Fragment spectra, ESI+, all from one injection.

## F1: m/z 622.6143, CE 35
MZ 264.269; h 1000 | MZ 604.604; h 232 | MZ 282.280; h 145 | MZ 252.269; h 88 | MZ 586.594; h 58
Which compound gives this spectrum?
A weak lead: Cer 40:1;O2, C40H79NO3, [M+H]+. The spectrum may be mixed. It comes off at 9.9 min.
Peak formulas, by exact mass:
- 604.604 = C40H78NO2+ loss of H2O
- 586.594 = C40H76NO+ loss of 2 H2O
- 282.280 = C18H36NO+
- 264.269 = C18H34N+
- 252.269 = C17H34N+

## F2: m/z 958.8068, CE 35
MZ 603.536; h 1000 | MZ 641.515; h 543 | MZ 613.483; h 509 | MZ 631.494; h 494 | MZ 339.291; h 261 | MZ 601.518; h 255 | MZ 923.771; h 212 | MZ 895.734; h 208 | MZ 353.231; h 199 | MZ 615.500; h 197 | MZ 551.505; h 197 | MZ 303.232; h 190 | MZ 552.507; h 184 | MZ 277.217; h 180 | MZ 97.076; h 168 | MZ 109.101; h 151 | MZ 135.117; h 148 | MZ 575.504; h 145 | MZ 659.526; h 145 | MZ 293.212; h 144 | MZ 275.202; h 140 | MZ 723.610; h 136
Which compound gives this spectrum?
Best ion formula, uncertain: C59H108NO8+. It comes off at 9.9 min.
Peak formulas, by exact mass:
- 923.771 = C59H103O7+ loss of H2O + NH3
- 659.526 = C41H71O6+
- 641.515 = C41H69O5+
- 631.494 = C39H67O6+
- 615.500 = C39H67O5+
- 613.483 = C39H65O5+
- 603.536 = C39H71O4+
- 601.518 = C39H69O4+
- 575.504 = C37H67O4+
- 551.505 = C35H67O4+
- 353.231 = C20H33O5+
- 339.291 = C21H39O3+
- 303.232 = C20H31O2+
- 293.212 = C18H29O3+
- 277.217 = C18H29O2+
- 275.202 = C18H27O2+
- 135.117 = C10H15+
- 109.101 = C8H13+

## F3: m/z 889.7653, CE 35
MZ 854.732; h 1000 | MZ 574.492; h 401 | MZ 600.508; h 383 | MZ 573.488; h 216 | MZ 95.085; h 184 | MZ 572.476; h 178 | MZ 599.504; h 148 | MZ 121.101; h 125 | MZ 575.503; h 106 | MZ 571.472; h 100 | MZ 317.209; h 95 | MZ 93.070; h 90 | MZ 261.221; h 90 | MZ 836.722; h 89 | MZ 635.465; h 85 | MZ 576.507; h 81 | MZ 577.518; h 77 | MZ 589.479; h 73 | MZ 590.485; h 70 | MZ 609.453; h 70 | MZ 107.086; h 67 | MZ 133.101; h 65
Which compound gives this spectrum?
Best ion formula, uncertain: C55H102NO7+. It comes off at 9.9 min.

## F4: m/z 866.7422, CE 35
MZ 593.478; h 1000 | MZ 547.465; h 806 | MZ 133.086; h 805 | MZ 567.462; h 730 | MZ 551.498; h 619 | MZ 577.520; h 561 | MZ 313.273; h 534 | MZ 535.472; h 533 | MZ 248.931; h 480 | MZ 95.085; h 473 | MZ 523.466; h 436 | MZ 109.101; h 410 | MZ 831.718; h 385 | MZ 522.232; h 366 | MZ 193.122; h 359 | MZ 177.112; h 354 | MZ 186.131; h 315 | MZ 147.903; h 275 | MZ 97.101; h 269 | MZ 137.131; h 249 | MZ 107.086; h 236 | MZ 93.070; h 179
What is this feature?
Best ion formula, uncertain: C52H100NO8+. It comes off at 9.9 min.
Peak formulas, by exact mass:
- 593.478 = C36H65O6+
- 577.520 = C37H69O4+
- 567.462 = C34H63O6+
- 535.472 = C34H63O4+
- 313.273 = C19H37O3+
- 193.122 = C12H17O2+
- 109.101 = C8H13+
- 107.086 = C8H11+
- 97.101 = C7H13+
- 95.085 = C7H11+
- 93.070 = C7H9+

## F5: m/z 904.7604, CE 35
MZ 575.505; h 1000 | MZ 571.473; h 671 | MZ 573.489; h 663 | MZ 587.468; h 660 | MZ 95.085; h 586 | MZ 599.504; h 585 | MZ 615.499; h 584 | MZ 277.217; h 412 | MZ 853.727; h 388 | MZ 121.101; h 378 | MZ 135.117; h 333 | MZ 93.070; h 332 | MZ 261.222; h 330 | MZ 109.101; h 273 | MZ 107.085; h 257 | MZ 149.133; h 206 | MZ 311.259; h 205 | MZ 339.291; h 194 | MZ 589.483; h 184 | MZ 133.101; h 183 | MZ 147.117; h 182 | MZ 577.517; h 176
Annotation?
Best ion formula, uncertain: C55H102NO8+. It comes off at 9.9 min.
Peak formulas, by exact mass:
- 615.499 = C39H67O5+
- 599.504 = C39H67O4+
- 589.483 = C37H65O5+
- 587.468 = C37H63O5+
- 577.517 = C37H69O4+
- 575.505 = C37H67O4+
- 573.489 = C37H65O4+
- 571.473 = C37H63O4+
- 339.291 = C21H39O3+
- 311.259 = C19H35O3+
- 277.217 = C18H29O2+
- 261.222 = C18H29O+
- 149.133 = C11H17+
- 147.117 = C11H15+
- 135.117 = C10H15+
- 121.101 = C9H13+
- 109.101 = C8H13+
- 107.085 = C8H11+
- 95.085 = C7H11+
- 93.070 = C7H9+

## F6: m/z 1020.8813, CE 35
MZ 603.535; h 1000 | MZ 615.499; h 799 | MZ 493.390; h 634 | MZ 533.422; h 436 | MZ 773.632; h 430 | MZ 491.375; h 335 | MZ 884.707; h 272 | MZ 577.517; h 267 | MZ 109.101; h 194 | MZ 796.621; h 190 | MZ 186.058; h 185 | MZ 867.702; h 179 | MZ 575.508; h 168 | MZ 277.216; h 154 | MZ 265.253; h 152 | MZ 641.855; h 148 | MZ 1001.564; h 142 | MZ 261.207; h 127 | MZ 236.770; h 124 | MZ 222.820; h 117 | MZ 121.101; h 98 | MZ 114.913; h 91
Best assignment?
By mass alone: 121.101 C9H13+, 109.101 C8H13+. It comes off at 9.9 min.

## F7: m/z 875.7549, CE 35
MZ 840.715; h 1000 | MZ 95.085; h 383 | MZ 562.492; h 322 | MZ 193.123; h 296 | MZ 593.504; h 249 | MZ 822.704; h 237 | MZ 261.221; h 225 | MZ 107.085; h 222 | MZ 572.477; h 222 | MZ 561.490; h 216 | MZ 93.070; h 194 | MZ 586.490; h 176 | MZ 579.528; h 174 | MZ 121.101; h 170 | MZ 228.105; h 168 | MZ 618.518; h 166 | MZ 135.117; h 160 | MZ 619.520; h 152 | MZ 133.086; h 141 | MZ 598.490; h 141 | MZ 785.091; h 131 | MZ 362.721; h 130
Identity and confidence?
Losses from the precursor: H2O + NH3 to 840.715. By mass alone: 135.117 C10H15+, 121.101 C9H13+, 107.085 C8H11+, 95.085 C7H11+, 93.070 C7H9+. It comes off at 9.9 min.

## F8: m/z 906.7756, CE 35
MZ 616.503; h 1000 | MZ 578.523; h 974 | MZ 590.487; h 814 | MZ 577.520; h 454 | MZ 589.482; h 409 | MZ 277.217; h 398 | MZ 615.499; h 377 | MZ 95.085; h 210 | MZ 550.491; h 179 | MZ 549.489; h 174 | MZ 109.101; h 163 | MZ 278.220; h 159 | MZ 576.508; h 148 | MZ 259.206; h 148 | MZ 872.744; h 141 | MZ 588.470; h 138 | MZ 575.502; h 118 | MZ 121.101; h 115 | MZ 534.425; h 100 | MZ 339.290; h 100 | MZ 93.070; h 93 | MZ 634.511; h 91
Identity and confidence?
Composition C55H104NO8+; not identified further. It comes off at 9.9 min.

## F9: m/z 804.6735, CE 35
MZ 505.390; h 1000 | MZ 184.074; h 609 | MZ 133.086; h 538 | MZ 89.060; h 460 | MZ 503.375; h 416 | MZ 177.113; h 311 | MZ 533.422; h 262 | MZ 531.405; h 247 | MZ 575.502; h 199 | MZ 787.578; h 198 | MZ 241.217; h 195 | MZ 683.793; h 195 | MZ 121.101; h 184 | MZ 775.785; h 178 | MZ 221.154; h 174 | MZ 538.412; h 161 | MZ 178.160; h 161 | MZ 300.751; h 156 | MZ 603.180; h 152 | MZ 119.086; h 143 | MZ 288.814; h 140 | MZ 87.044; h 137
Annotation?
By mass alone: 121.101 C9H13+, 119.086 C9H11+, 89.060 C4H9O2+, 87.044 C4H7O2+. Often a marker: 89.060 (polyethylene glycol unit); isomers are possible. It comes off at 9.9 min.

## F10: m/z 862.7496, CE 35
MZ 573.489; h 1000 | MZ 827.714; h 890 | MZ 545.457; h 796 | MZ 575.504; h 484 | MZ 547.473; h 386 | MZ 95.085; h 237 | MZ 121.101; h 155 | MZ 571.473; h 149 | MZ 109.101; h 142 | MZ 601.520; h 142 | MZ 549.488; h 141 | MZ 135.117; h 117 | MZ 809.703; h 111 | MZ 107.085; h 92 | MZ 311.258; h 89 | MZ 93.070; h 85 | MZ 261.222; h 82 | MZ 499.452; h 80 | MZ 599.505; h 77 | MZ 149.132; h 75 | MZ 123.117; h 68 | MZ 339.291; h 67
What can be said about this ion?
Best ion formula, uncertain: C53H100NO7+. It comes off at 9.9 min.
Peak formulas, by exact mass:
- 827.714 = C53H95O6+ loss of H2O + NH3
- 809.703 = C53H93O5+ loss of 2 H2O + NH3
- 601.520 = C39H69O4+
- 575.504 = C37H67O4+
- 573.489 = C37H65O4+
- 549.488 = C35H65O4+
- 547.473 = C35H63O4+
- 545.457 = C35H61O4+
- 499.452 = C34H59O2+
- 339.291 = C21H39O3+
- 311.258 = C19H35O3+
- 261.222 = C18H29O+
- 149.132 = C11H17+
- 135.117 = C10H15+
- 123.117 = C9H15+
- 121.101 = C9H13+
- 109.101 = C8H13+
- 107.085 = C8H11+
- 95.085 = C7H11+
- 93.070 = C7H9+

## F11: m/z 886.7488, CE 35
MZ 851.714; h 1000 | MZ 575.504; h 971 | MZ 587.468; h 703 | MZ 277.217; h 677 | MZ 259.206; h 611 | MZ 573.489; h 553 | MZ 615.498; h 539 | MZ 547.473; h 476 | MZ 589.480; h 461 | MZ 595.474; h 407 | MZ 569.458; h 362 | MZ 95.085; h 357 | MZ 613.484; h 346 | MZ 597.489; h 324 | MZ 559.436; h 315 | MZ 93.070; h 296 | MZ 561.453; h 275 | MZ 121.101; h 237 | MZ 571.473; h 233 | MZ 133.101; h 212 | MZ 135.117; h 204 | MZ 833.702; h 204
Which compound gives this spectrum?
Best ion formula, uncertain: C55H100NO7+. It comes off at 9.9 min.
Peak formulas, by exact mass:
- 851.714 = C55H95O6+ loss of H2O + NH3
- 833.702 = C55H93O5+ loss of 2 H2O + NH3
- 615.498 = C39H67O5+
- 613.484 = C39H65O5+
- 597.489 = C39H65O4+
- 587.468 = C37H63O5+
- 575.504 = C37H67O4+
- 573.489 = C37H65O4+
- 571.473 = C37H63O4+
- 569.458 = C37H61O4+
- 561.453 = C35H61O5+
- 559.436 = C35H59O5+
- 547.473 = C35H63O4+
- 277.217 = C18H29O2+
- 259.206 = C18H27O+
- 135.117 = C10H15+
- 121.101 = C9H13+
- 95.085 = C7H11+
- 93.070 = C7H9+

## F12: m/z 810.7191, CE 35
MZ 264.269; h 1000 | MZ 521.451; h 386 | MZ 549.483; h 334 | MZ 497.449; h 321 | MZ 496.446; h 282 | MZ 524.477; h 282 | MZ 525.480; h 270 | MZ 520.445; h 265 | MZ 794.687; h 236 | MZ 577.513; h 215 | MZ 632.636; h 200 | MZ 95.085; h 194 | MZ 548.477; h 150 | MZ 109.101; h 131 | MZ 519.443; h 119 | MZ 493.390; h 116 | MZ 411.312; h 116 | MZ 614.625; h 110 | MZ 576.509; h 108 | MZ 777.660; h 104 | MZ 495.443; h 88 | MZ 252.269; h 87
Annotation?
C49H96NO7+; most likely C49H95NO7 as [M+H]+. No structure assigned. It comes off at 9.9 min.

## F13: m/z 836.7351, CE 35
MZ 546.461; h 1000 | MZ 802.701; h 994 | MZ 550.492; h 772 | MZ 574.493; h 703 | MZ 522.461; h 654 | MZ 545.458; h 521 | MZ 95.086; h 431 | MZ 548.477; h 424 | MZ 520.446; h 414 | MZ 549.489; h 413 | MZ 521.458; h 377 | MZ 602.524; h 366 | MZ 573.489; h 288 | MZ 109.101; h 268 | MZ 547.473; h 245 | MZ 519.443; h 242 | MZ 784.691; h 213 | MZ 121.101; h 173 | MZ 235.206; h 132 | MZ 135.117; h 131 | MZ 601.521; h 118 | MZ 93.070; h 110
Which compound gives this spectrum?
Composition C51H98NO7+; not identified further. It comes off at 9.9 min.

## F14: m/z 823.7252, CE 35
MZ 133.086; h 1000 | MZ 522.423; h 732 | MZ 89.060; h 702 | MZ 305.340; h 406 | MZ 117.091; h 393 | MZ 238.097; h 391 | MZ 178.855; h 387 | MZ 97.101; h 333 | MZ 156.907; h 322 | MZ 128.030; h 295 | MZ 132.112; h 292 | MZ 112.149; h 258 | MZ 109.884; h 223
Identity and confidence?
By mass alone: 117.091 C6H13O2+, 97.101 C7H13+, 89.060 C4H9O2+. Often a marker: 89.060 (polyethylene glycol unit); isomers are possible. The spectrum may be mixed. It comes off at 9.9 min.

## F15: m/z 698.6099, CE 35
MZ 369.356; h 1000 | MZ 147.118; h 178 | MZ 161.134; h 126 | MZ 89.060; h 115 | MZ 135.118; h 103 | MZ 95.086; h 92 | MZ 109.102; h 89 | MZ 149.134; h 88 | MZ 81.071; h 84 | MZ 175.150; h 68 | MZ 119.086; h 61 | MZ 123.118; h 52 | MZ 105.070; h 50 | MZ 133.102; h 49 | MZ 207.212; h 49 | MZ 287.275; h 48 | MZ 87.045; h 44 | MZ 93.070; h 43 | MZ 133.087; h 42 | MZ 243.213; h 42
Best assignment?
By mass alone: 119.086 C9H11+, 95.086 C7H11+, 89.060 C4H9O2+, 81.071 C6H9+. It comes off at 9.9 min.

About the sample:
Sample origin: Homo sapiens
MS platform: Obitrap ID-X Tribrid
Study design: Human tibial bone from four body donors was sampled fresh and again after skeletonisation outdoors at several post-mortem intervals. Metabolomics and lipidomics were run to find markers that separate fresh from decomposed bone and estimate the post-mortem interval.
Time: 2-10 days (fresh, pre-placement)
Method: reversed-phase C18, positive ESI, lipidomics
Material: tibial bone
Decomposition stage: Fresh
Clinical group: deceased body donor
Dataset: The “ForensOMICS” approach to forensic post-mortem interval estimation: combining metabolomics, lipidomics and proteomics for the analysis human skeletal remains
